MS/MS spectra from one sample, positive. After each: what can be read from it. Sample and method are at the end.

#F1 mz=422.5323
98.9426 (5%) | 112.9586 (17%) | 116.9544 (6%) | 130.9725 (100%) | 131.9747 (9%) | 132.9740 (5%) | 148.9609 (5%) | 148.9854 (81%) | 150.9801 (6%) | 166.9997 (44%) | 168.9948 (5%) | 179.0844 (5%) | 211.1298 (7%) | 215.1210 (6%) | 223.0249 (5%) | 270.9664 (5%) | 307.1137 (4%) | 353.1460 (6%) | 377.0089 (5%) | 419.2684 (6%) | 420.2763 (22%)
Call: Likely inorganic or metal-containing ion. Confidence 0.80. RT 4.8 min.

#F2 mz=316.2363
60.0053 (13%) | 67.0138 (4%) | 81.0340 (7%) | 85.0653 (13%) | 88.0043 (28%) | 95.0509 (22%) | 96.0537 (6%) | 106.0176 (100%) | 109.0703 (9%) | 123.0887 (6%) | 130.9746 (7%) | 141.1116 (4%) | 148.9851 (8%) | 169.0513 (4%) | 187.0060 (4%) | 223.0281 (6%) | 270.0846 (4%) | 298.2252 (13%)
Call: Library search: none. Formula: undetermined. Neutral losses: H2O to 298.2252. Fragments with one fitting formula: 85.0653 C5H9O+, 81.0340 C5H5O+. RT 5.0 min.

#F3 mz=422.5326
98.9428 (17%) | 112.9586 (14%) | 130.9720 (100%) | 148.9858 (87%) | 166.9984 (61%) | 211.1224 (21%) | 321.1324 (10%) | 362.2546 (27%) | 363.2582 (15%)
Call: Likely inorganic or metal-containing ion. A better scan would help confirm this. Confidence 0.78. RT 5.3 min.

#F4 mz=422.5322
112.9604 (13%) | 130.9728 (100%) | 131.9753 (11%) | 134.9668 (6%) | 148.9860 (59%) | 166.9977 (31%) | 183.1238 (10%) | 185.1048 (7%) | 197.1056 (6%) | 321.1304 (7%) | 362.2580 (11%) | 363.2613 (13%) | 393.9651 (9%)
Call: Likely inorganic or metal-containing ion. A better scan would help confirm this. Confidence 0.78. RT 5.3 min.

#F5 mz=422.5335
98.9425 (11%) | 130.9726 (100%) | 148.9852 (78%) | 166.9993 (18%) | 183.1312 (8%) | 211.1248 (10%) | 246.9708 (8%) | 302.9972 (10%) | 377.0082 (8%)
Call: Likely inorganic or metal-containing ion. Confidence 0.80. RT 5.4 min.

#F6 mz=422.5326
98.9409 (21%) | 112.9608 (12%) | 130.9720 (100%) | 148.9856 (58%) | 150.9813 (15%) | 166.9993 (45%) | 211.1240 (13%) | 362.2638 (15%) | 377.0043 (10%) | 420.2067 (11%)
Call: Likely inorganic or metal-containing ion. Confidence 0.80. RT 5.4 min.

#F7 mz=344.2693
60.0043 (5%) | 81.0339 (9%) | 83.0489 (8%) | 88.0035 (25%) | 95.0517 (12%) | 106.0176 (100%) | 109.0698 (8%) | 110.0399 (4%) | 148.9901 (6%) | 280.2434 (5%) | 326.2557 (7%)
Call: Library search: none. Formula: undetermined. Fragments with one fitting formula: 83.0489 C5H7O+, 81.0339 C5H5O+. RT 5.5 min.

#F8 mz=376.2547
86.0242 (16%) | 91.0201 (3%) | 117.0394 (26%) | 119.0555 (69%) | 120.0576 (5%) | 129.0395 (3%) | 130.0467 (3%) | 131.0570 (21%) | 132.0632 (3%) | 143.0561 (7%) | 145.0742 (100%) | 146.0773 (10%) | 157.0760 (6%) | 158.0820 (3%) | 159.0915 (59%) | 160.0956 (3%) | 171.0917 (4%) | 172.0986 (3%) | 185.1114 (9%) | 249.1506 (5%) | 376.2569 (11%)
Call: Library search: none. Formula: undetermined. Fragments with one fitting formula: 159.0915 C10H11N2+, 157.0760 C10H9N2+. Often a marker: 159.0915 (tryptophan immonium); isomers are possible. RT 5.7 min.

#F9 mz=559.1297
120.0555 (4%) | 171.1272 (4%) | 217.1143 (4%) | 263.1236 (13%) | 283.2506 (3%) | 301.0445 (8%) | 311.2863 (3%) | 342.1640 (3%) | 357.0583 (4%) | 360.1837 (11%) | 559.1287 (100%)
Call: Tentative composition C26H25ClN6NaO3S+. A better scan would help confirm this. RT 6.2 min.

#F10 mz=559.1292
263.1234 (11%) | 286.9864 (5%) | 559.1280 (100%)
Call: Tentative composition C26H25ClN6NaO3S+. A better scan would help confirm this. RT 6.2 min.

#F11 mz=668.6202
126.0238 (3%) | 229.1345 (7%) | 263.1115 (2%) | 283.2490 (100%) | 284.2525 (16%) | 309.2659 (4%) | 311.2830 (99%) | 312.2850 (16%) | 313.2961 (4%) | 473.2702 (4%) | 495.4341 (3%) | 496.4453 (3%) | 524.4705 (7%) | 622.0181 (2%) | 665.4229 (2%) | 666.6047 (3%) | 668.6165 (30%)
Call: Tentative composition C41H82NO5+. A better scan would help confirm this. RT 6.3 min.

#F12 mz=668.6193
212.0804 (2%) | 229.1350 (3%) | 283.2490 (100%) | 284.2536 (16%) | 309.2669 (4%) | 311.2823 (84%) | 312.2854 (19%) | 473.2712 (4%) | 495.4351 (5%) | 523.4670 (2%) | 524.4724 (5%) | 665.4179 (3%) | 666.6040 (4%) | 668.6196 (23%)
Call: Tentative composition C41H82NO5+. A better scan would help confirm this. RT 6.3 min.

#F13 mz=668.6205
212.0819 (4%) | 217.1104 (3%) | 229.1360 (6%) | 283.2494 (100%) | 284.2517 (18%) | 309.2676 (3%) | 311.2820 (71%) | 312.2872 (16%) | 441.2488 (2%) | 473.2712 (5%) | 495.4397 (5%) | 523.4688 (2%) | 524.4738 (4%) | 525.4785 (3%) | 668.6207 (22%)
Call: Tentative composition C41H82NO5+. A better scan would help confirm this. RT 6.3 min.

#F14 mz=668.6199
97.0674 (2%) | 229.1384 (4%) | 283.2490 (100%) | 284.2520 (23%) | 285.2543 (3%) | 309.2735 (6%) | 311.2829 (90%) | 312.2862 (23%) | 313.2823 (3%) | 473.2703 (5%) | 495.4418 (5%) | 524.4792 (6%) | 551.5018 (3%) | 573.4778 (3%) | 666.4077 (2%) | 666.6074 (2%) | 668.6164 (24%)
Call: Tentative composition C41H82NO5+. A better scan would help confirm this. RT 6.4 min.

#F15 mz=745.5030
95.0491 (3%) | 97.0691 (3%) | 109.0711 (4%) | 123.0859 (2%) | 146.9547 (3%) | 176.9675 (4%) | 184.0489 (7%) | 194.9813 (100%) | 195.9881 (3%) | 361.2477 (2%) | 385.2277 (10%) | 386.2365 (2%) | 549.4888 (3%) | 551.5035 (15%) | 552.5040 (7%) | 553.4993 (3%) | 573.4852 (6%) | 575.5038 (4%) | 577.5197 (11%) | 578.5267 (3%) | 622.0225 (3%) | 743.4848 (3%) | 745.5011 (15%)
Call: Tentative composition C40H74O10P+. The call may need more than this one scan. Some main peaks are unassigned, so the spectrum may be mixed. RT 6.4 min.

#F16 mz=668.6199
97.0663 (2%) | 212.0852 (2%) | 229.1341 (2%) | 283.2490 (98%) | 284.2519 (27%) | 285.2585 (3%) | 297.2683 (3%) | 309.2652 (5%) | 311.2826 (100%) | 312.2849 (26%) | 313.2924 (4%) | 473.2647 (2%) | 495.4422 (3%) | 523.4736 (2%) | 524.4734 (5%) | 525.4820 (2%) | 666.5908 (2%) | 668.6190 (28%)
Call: Tentative composition C41H82NO5+. A better scan would help confirm this. RT 6.4 min.

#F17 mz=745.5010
95.0517 (2%) | 176.9682 (3%) | 184.0520 (7%) | 194.9814 (100%) | 195.9864 (3%) | 549.4815 (3%) | 551.5021 (11%) | 552.5080 (5%) | 553.5021 (2%) | 573.4832 (6%) | 575.4996 (3%) | 577.5167 (13%) = C35H70NaO4+ | 578.5193 (4%) | 743.4843 (3%) | 745.4989 (16%) = C38H75NaO10P+ precursor
Call: Tentative composition C38H75NaO10P+. RT 6.4 min.

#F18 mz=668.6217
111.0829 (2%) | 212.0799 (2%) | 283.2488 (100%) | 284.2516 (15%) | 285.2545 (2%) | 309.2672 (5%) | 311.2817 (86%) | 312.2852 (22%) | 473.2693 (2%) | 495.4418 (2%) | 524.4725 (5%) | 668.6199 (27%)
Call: Tentative composition C41H82NO5+. A better scan would help confirm this. RT 6.5 min.

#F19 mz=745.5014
122.0672 (2%) | 176.9677 (3%) | 184.0516 (3%) | 194.9817 (100%) | 195.9857 (5%) | 283.0039 (3%) | 549.4867 (5%) | 551.5011 (15%) = C33H68NaO4+ | 552.5099 (4%) | 573.4777 (3%) | 574.4921 (3%) | 577.5219 (11%) | 578.5201 (3%) | 622.0323 (3%) | 743.4860 (2%) | 745.4970 (10%) = C38H75NaO10P+ precursor
Call: Tentative composition C38H75NaO10P+. RT 6.5 min.

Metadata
Source: Micrococcus sp.
Mass spectrometer: impact HD
Study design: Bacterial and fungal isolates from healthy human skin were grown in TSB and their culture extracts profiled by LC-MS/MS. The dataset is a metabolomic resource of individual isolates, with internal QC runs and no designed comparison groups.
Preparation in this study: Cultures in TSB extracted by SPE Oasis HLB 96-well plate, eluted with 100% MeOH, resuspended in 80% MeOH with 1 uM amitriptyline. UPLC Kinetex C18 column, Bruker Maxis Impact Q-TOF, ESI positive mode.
Run details: setting: human skin isolate; extract: SPE HLB, 100% MeOH elution; medium: TSB; material: culture extract of skin isolate
Dataset: Human Skin Microbiome Isolates
Tags: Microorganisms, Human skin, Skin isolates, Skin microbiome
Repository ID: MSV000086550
